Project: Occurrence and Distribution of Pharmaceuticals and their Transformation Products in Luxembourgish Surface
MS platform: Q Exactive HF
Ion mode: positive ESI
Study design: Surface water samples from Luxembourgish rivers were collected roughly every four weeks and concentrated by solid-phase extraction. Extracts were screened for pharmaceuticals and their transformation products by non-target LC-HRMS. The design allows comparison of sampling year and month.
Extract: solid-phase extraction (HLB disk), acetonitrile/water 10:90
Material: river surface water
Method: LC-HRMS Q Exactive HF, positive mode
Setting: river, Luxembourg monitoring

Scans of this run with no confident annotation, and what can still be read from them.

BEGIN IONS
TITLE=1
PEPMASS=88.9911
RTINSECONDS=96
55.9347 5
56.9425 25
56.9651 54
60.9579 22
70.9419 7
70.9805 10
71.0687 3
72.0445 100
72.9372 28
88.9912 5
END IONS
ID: Reads as inorganic or metal-containing ion. A better scan would help confirm this.

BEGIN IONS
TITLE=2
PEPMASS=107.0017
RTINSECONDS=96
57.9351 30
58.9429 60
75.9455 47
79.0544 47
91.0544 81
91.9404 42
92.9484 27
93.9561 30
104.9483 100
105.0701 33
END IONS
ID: Reads as inorganic or metal-containing ion.

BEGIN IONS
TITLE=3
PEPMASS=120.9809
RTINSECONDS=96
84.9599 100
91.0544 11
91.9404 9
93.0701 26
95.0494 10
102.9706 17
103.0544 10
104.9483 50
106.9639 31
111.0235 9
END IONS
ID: Reads as inorganic or metal-containing ion.

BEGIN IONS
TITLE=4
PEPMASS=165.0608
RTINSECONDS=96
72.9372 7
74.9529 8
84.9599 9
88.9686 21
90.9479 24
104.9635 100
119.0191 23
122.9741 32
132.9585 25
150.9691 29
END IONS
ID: Likely magnesium adduct ion: MgC4H13O5+. A better scan would help confirm this.

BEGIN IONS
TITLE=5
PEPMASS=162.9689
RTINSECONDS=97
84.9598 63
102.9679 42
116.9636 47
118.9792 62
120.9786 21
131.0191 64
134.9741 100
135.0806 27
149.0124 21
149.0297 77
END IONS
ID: Reads as inorganic or metal-containing ion.

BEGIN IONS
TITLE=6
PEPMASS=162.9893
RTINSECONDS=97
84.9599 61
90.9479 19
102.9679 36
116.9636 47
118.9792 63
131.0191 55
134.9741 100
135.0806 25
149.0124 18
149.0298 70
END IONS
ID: Reads as inorganic or metal-containing ion.

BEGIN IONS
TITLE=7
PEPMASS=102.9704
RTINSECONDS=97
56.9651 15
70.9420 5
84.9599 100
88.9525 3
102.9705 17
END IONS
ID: Reads as inorganic or metal-containing ion.

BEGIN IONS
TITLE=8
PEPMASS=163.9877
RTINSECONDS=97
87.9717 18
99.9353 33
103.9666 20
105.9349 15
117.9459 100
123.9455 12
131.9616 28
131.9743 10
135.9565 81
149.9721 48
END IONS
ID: Reads as inorganic or metal-containing ion.

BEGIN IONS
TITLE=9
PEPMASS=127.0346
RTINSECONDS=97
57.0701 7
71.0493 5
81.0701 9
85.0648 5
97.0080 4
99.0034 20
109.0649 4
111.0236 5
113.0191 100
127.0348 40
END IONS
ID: Losses from the precursor: C2H4 to 99.0034. No confident formula. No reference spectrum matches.

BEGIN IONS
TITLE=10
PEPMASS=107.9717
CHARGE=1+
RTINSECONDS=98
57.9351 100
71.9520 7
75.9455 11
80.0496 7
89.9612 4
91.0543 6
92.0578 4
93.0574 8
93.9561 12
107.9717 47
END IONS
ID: Likely nickel adduct ion: NiCH6O2+.

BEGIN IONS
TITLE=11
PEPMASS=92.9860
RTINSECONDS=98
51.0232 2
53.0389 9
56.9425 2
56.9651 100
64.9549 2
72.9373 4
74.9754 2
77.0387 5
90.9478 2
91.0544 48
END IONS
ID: Losses from the precursor: 2 H2O to 56.9651. No confident formula. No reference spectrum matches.

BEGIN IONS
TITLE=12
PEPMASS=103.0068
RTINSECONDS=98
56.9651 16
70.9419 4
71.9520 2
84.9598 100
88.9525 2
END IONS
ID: Likely calcium adduct ion: CaC2H7O2+.

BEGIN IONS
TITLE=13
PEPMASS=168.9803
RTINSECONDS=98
72.9372 6
88.9686 8 C2HO2S+ loss of CH4O4
90.9478 17
104.9635 100 C2HO3S+ loss of CH2O2 + H2O
118.9792 39
122.9741 49 C2H3O4S+ loss of CH2O2
132.9029 11
132.9585 10 C3HO4S+ loss of 2 H2O
136.9898 55
150.9691 17 C3H3O5S+ loss of H2O
END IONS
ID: Ion C3H5O6S+, likely [M+H]+ of C3H4O6S; structure open.

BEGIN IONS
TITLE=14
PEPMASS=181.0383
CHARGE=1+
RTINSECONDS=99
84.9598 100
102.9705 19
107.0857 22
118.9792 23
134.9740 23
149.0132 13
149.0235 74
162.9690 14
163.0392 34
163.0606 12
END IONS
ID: Likely calcium adduct ion: CaC4H13O5+.

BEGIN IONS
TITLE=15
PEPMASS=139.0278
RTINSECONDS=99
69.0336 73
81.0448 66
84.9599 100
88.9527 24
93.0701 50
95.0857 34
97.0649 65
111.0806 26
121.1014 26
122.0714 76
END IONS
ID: Reads as inorganic or metal-containing ion. A better scan would help confirm this.

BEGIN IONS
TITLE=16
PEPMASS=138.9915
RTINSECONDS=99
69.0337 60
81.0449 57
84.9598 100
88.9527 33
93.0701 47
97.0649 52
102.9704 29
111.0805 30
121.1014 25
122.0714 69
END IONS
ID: Likely calcium adduct ion: CaCH7O5+.

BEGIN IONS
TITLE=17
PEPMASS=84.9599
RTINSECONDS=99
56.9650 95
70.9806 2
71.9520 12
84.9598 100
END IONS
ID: Reads as inorganic or metal-containing ion. A better scan would help confirm this.

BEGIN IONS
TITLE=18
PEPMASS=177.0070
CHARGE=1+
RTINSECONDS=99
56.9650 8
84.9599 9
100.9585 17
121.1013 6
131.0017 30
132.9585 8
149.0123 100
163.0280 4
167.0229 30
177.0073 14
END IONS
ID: Likely calcium adduct ion: CaC4H9O5+.

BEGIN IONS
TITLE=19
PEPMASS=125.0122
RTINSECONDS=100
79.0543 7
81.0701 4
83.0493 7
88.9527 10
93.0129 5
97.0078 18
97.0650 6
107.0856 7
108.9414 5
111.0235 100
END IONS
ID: No confident formula. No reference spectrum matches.

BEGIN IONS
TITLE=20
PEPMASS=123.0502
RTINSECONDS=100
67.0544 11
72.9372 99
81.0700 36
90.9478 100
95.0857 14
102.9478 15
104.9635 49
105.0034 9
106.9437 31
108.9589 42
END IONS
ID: No confident formula. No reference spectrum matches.

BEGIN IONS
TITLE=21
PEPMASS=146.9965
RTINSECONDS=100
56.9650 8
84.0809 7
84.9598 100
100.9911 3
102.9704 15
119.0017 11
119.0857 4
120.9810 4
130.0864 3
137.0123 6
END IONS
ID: Likely calcium adduct ion: CaC3H7O4+.

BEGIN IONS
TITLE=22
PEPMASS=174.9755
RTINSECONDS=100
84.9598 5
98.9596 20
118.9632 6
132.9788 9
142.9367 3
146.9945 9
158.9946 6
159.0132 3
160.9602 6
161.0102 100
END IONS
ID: Reads as inorganic or metal-containing ion.

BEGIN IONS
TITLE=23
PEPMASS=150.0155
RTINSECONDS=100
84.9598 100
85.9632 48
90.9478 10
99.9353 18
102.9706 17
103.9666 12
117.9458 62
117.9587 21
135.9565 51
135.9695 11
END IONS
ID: Reads as inorganic or metal-containing ion.

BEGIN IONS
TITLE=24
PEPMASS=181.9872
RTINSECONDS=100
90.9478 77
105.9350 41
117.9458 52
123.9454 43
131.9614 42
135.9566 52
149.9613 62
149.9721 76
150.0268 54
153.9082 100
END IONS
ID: Reads as inorganic or metal-containing ion.

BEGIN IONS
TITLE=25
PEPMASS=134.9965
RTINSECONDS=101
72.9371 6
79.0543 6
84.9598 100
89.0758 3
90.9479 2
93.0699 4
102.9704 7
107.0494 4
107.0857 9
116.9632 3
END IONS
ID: Reads as inorganic or metal-containing ion.

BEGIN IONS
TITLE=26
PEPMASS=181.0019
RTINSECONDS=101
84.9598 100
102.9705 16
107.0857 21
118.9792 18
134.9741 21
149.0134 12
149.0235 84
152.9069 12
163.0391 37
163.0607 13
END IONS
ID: Likely calcium adduct ion: CaC4H8NO3Na+.

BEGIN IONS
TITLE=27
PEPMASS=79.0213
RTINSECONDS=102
61.0108 22 C2H5S+ loss of H2O
62.0186 5
62.9901 2
63.9979 62
79.0212 100 C2H7OS+ (precursor)
END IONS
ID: C2H6OS, seen as [M+H]+; assigned to Dimethyl sulfoxide, C[S+](C)[O-].
Ranked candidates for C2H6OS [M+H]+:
Dimethyl sulfoxide, C[S+](C)[O-], p=90%
something else, p=10%

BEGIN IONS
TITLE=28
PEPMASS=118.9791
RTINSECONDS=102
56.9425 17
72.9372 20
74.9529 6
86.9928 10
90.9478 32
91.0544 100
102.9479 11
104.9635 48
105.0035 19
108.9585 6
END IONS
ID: Likely iron adduct ion: FeC2H7O2+. A better scan would help confirm this.

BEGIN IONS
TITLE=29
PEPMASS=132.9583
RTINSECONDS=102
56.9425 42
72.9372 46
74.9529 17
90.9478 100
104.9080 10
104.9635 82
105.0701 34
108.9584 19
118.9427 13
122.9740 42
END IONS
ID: Reads as inorganic or metal-containing ion.

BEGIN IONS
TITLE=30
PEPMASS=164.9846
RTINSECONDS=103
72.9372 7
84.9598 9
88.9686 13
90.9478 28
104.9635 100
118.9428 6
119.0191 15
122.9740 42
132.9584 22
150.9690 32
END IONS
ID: Reads as inorganic or metal-containing ion.

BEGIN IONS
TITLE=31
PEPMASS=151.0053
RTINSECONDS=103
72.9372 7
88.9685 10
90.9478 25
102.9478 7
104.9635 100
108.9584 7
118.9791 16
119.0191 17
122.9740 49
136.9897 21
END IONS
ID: Reads as inorganic or metal-containing ion.

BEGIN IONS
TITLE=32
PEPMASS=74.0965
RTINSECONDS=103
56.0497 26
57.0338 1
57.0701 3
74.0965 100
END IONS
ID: Tentative composition C4H12N+.

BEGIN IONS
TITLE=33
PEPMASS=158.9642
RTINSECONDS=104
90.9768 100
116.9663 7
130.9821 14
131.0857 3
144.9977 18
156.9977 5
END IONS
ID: Reads as inorganic or metal-containing ion.

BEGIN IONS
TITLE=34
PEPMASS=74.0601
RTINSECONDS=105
56.0498 100 C3H6N+ loss of H2O
74.0602 21 C3H8NO+ (precursor)
END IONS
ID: Ion C3H8NO+, likely [M+H]+ of C3H7NO; structure open.
Ranked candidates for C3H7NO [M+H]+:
Aminoacetone, CC(=O)CN, p=28%
something else, p=72%
